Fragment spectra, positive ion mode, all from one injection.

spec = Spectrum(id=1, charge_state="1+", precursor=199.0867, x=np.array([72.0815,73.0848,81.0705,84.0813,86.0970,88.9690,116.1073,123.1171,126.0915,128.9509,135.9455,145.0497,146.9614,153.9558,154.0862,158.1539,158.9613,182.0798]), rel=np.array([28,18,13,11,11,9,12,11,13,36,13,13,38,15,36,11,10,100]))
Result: Composition C12H11N2O+; not identified further. A better scan would help confirm this. Much of the strong signal is not assigned to this ion. Eluted at 7.9 min.

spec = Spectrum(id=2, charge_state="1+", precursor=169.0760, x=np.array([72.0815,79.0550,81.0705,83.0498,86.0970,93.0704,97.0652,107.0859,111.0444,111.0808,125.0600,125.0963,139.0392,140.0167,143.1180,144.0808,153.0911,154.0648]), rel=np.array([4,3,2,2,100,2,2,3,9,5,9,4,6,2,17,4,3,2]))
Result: Best ion formula, uncertain: C11H9N2+. Possibly formed in the source. Much of the strong signal is not assigned to this ion. Eluted at 8.0 min.

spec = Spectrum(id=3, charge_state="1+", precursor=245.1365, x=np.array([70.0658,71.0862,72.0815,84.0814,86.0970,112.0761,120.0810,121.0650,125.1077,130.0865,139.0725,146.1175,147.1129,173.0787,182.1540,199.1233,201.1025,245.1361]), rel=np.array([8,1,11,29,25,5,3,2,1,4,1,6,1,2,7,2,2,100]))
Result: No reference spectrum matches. Formula: undetermined. Fragments with one fitting formula: 120.0810 C8H10N+, 112.0761 C6H10NO+, 86.0970 C5H12N+, 84.0814 C5H10N+. Eluted at 8.1 min.

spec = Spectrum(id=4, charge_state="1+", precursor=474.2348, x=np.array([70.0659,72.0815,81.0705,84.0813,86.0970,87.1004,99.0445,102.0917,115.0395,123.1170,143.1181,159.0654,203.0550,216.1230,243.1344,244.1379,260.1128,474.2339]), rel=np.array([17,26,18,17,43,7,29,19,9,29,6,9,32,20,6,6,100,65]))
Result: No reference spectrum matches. Formula candidates: C23H32N5O6+ (score 0.16, explains 83%). Fragments with one fitting formula: 123.1170 C9H15+, 102.0917 C5H12NO+, 99.0445 C5H7O2+, 86.0970 C5H12N+, 81.0705 C6H9+. Eluted at 8.2 min.

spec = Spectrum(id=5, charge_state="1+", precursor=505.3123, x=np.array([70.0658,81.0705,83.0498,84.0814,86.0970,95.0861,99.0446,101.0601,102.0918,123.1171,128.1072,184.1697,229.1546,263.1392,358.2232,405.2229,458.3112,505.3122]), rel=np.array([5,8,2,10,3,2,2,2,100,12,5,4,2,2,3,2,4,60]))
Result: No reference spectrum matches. Formula candidates: C24H45N2O9+ (score 0.51, explains 95%). Fragments with one fitting formula: 123.1171 C9H15+, 102.0918 C5H12NO+, 84.0814 C5H10N+, 81.0705 C6H9+. Eluted at 8.2 min.

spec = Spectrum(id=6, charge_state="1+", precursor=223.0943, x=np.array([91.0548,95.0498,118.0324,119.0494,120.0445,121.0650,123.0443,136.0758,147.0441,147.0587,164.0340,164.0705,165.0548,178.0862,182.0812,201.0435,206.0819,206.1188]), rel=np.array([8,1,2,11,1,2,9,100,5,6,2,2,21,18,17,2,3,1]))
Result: Best ion formula, uncertain: C10H16NaO4+. This ion alone may not settle the call. Much of the strong signal is not assigned to this ion. Eluted at 8.3 min.

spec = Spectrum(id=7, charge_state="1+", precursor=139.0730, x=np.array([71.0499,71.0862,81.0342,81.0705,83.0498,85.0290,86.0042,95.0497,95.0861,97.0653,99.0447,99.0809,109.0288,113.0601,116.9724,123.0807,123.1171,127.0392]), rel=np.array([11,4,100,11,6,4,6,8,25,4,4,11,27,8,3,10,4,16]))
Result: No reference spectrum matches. Formula: undetermined. Fragments with one fitting formula: 99.0809 C6H11O+, 95.0497 C6H7O+, 81.0342 C5H5O+. Eluted at 8.4 min.

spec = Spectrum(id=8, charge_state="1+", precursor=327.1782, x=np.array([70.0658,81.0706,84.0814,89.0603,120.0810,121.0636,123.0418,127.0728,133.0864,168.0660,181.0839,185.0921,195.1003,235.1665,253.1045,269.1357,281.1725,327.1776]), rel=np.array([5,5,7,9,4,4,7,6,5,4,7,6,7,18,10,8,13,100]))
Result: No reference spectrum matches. Formula: undetermined. Mass differences fit CH2O2 to 281.1725. Fragments with one fitting formula: 133.0864 C6H13O3+, 120.0810 C8H10N+, 89.0603 C4H9O2+, 84.0814 C5H10N+. Eluted at 8.6 min.

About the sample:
Organisms in the study include: Fungi, Bacteria, Eukaryota
Preparation in this study: Sediment extracts analysed by UHPLC coupled to Q Exactive Orbitrap mass spectrometer.
Method: UHPLC Q Exactive Orbitrap
Material: ocean sediment
Dataset: Ocean Sediments
